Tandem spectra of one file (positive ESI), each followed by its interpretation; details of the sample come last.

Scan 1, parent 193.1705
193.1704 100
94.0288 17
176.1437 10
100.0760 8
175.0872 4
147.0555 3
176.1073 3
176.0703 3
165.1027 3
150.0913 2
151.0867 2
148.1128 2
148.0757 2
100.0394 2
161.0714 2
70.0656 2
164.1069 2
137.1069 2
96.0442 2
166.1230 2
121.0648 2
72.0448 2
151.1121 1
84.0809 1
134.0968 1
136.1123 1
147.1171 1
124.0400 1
Neutral losses: NH3 to 176.1437, C2H7N to 148.1128. Small ions: 148.1128 C10H14N+, 147.1171 C11H15+, 137.1069 C8H13N2+, 136.1123 C9H14N+, 134.0968 C9H12N+, 84.0809 C5H10N+, 70.0656 C4H8N+. Formula: undetermined. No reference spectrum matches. RT = 160 s

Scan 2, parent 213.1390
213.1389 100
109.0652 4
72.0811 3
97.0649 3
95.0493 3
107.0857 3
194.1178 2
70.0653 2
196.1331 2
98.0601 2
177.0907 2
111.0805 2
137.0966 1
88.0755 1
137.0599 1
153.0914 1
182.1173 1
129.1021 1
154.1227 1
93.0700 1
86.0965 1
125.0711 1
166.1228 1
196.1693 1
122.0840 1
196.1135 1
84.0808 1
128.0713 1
Ion formula C14H17N2+; adduct and structure open. This scan alone may not settle the call. RT = 160 s

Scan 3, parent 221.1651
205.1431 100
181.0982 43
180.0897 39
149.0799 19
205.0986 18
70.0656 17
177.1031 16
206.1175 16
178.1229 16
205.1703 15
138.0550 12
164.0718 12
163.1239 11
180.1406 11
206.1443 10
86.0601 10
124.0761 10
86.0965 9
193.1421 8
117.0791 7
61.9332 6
Ion formula C13H21N2O+; adduct and structure open. This scan alone may not settle the call. Much of the strong signal is not assigned to this ion. RT = 161 s

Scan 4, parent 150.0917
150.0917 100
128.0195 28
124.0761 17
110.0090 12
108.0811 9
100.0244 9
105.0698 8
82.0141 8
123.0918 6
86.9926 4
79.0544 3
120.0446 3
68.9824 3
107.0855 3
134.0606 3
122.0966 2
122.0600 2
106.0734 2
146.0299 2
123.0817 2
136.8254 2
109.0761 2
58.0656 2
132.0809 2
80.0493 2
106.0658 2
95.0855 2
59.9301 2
Best ion formula, uncertain: C9H12NO+. RT = 161 s

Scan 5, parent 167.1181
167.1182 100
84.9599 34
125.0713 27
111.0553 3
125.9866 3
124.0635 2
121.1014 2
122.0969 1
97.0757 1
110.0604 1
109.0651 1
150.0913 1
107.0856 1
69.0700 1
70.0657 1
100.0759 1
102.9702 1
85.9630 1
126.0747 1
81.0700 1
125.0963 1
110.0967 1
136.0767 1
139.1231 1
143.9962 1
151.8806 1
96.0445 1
Ion formula C9H15N2O+; adduct and structure open. RT = 163 s

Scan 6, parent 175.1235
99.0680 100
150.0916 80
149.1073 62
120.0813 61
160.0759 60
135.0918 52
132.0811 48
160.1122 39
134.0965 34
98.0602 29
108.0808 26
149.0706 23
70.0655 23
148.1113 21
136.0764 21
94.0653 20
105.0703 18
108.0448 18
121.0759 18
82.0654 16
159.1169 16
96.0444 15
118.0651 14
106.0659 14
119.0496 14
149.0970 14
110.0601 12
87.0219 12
Best ion formula, uncertain: C11H15N2+. This scan alone may not settle the call. RT = 163 s

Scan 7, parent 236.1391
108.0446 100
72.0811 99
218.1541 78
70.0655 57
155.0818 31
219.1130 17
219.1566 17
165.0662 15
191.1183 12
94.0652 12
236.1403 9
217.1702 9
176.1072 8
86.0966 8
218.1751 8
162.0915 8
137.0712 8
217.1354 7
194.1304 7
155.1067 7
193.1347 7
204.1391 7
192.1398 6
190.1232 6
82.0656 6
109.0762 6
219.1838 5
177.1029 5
C12H18N3O2+; most likely C12H17N3O2 as [M+H]+. No structure assigned. RT = 163 s.
Candidates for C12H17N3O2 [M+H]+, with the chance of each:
  Cn1cccc1C(=O)NCC(=O)N1CCCC1 (in silico) 0.07
  Inidascamine, NC(C(=O)N1CCCC1)C(O)c1ccncc1 0.04
  other 0.89
Peaks:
  70.0655 = C4H8N+
  72.0811 = C4H10N+
  82.0656 = C5H8N+
  86.0966 = C5H12N+
  94.0652 = C6H8N+
  108.0446 = C6H6NO+
  109.0762 = C6H9N2+
  137.0712 = C7H9N2O+
  155.0818 = C7H11N2O2+
  155.1067 = C9H15O2+
  162.0915 = C10H12NO+
  165.0662 = C8H9N2O2+
  176.1072 = C11H14NO+
  177.1029 = C10H13N2O+
  191.1183 = C11H15N2O+
  193.1347 = C11H17N2O+
  219.1130 = C12H15N2O2+
  236.1403 = precursor

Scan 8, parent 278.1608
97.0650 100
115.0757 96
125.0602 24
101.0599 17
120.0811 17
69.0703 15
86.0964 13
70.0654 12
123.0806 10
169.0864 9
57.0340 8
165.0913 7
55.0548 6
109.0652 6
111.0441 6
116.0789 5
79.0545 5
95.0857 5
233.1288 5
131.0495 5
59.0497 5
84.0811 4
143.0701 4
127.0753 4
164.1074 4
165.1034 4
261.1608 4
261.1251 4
C12H24NO6+; most likely C12H20O6 as [M+NH4]+. No structure assigned. RT = 165 s.
Peaks:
  55.0548 = C4H7+
  57.0340 = C3H5O+
  59.0497 = C3H7O+
  69.0703 = C5H9+
  79.0545 = C6H7+
  95.0857 = C7H11+
  97.0650 = C6H9O+
  101.0599 = C5H9O2+
  109.0652 = C7H9O+
  111.0441 = C6H7O2+
  115.0757 = C6H11O2+
  123.0806 = C8H11O+
  125.0602 = C7H9O2+
  131.0495 = C9H7O+
  143.0701 = C7H11O3+
  165.0913 = C10H13O2+
  169.0864 = C9H13O3+

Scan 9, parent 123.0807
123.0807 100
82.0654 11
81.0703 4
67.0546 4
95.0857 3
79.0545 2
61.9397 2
Ion formula C8H11O+; adduct and structure open. RT = 165 s

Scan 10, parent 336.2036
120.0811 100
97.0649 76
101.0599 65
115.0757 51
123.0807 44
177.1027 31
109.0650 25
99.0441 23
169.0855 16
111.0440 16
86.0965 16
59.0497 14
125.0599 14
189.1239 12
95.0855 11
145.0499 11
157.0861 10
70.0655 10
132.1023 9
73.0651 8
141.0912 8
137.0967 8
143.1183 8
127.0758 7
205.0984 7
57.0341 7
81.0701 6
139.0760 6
Best ion formula, uncertain: C15H30NO7+. This scan alone may not settle the call. RT = 167 s.
Peaks:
  57.0341 = C3H5O+
  59.0497 = C3H7O+
  73.0651 = C4H9O+
  81.0701 = C6H9+
  95.0855 = C7H11+
  97.0649 = C6H9O+
  99.0441 = C5H7O2+
  101.0599 = C5H9O2+
  109.0650 = C7H9O+
  111.0440 = C6H7O2+
  115.0757 = C6H11O2+
  123.0807 = C8H11O+
  125.0599 = C7H9O2+
  127.0758 = C7H11O2+
  137.0967 = C9H13O+
  139.0760 = C8H11O2+
  141.0912 = C8H13O2+
  145.0499 = C6H9O4+
  157.0861 = C8H13O3+
  169.0855 = C9H13O3+

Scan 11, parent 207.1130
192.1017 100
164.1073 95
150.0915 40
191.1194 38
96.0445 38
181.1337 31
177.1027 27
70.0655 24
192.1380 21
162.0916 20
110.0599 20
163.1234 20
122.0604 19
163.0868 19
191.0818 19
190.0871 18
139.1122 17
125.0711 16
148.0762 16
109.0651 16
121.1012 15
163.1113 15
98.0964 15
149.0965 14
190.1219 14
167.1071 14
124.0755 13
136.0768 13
Best ion formula, uncertain: C11H15N2O2+. RT = 167 s.
Peaks:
  70.0655 = C4H8N+
  96.0445 = C5H6NO+
  98.0964 = C6H12N+
  109.0651 = C7H9O+
  110.0599 = C6H8NO+
  121.1012 = C9H13+
  122.0604 = C7H8NO+
  124.0755 = C7H10NO+
  125.0711 = C6H9N2O+
  136.0768 = C8H10NO+
  139.1122 = C9H15O+
  148.0762 = C9H10NO+
  149.0965 = C10H13O+
  150.0915 = C9H12NO+
  162.0916 = C10H12NO+
  163.0868 = C9H11N2O+
  163.1234 = C10H15N2+
  164.1073 = C10H14NO+
  167.1071 = C10H15O2+
  177.1027 = C10H13N2O+
  190.0871 = C11H12NO2+
  191.0818 = C10H11N2O2+

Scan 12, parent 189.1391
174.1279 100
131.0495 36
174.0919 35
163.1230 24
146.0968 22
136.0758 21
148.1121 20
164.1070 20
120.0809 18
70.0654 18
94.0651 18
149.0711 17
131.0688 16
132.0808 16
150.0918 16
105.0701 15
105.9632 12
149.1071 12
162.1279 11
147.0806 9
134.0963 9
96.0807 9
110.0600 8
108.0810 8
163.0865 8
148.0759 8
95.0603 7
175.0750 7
Best ion formula, uncertain: C12H17N2+. RT = 168 s

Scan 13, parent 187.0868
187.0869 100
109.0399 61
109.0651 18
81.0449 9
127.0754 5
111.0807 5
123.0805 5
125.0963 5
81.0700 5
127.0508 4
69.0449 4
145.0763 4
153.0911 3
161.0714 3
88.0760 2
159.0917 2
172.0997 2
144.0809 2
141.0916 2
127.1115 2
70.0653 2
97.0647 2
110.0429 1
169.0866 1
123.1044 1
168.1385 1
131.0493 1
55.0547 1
C11H11N2O+; most likely C11H10N2O as [M+H]+. No structure assigned. RT = 169 s.
Peaks:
  69.0449 = C3H5N2+
  81.0449 = C4H5N2+
  109.0399 = C5H5N2O+
  109.0651 = C7H9O+
  145.0763 = C9H9N2+
  161.0714 = C9H9N2O+
  187.0869 = precursor

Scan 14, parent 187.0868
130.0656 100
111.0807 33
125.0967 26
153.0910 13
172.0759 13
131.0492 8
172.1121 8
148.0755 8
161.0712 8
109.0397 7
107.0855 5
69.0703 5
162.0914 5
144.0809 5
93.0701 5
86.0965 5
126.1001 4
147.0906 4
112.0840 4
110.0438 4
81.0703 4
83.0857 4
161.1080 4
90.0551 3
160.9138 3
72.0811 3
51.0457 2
C11H11N2O+; most likely C11H10N2O as [M+H]+. No structure assigned. This scan alone may not settle the call. RT = 169 s.
Peaks:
  93.0701 = C7H9+
  109.0397 = C5H5N2O+
  130.0656 = C9H8N+
  131.0492 = C9H7O+
  144.0809 = C10H10N+
  148.0755 = C9H10NO+
  161.0712 = C9H9N2O+

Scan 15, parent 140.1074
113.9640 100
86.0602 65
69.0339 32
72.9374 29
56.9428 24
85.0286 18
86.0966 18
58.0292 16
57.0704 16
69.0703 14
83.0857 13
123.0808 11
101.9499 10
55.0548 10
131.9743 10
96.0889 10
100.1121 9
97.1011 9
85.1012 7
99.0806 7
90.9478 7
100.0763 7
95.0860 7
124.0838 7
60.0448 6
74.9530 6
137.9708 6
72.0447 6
Best ion formula, uncertain: C8H14NO+. RT = 169 s.
Peaks:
  55.0548 = C4H7+
  57.0704 = C4H9+
  58.0292 = C2H4NO+
  60.0448 = C2H6NO+
  69.0339 = C4H5O+
  69.0703 = C5H9+
  72.0447 = C3H6NO+
  83.0857 = C6H11+
  85.1012 = C6H13+
  86.0602 = C4H8NO+
  86.0966 = C5H12N+
  95.0860 = C7H11+
  97.1011 = C7H13+
  99.0806 = C6H11O+
  100.0763 = C5H10NO+
  123.0808 = C8H11O+

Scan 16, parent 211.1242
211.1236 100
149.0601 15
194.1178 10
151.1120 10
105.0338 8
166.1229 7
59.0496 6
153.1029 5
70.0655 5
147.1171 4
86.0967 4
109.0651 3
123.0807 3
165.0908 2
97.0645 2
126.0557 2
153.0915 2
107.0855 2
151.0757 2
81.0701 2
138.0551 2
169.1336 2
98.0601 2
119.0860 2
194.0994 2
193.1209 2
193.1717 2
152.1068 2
Best ion formula, uncertain: C14H15N2+. This spectrum alone may not be enough to confirm it. RT = 170 s

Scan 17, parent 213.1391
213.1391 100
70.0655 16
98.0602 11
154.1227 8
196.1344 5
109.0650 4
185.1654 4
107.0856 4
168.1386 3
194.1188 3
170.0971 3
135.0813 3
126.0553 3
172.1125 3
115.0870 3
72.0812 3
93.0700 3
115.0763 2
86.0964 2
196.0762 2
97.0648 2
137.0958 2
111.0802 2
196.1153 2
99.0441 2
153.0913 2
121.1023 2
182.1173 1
Ion formula C14H17N2+; adduct and structure open. This scan alone may not settle the call. RT = 171 s

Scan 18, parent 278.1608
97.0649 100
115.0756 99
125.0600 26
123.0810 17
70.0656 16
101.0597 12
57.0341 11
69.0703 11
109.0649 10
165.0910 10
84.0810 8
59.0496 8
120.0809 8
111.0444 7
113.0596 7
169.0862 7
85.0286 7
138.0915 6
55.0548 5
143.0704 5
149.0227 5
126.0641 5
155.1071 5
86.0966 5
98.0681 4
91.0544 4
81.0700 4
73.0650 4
C12H24NO6+; most likely C12H20O6 as [M+NH4]+. No structure assigned. RT = 171 s.
Peaks:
  55.0548 = C4H7+
  57.0341 = C3H5O+
  59.0496 = C3H7O+
  69.0703 = C5H9+
  73.0650 = C4H9O+
  81.0700 = C6H9+
  85.0286 = C4H5O2+
  91.0544 = C7H7+
  97.0649 = C6H9O+
  101.0597 = C5H9O2+
  109.0649 = C7H9O+
  111.0444 = C6H7O2+
  113.0596 = C6H9O2+
  115.0756 = C6H11O2+
  123.0810 = C8H11O+
  125.0600 = C7H9O2+
  143.0704 = C7H11O3+
  149.0227 = C8H5O3+
  155.1071 = C9H15O2+
  165.0910 = C10H13O2+
  169.0862 = C9H13O3+

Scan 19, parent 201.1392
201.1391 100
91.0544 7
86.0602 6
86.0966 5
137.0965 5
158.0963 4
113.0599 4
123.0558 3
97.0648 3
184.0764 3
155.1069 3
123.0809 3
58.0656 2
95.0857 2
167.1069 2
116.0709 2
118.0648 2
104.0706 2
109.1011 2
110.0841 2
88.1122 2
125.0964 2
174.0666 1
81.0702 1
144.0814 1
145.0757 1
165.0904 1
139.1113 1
Neutral losses: C4H8 to 145.0757. Small ions: 158.0963 C11H12N+, 145.0757 C9H9N2+, 144.0814 C10H10N+, 118.0648 C8H8N+, 109.1011 C8H13+, 95.0857 C7H11+, 91.0544 C7H7+, 81.0702 C6H9+. Formula: undetermined. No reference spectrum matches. RT = 171 s

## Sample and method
Organism: Homo sapiens
MS platform: Q Exactive
Treatment: hydrogen peroxide bleaching
Material: tooth crown (enamel and dentin)
Method: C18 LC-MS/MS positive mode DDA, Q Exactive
Data set: phase 3 300 human teeth samples
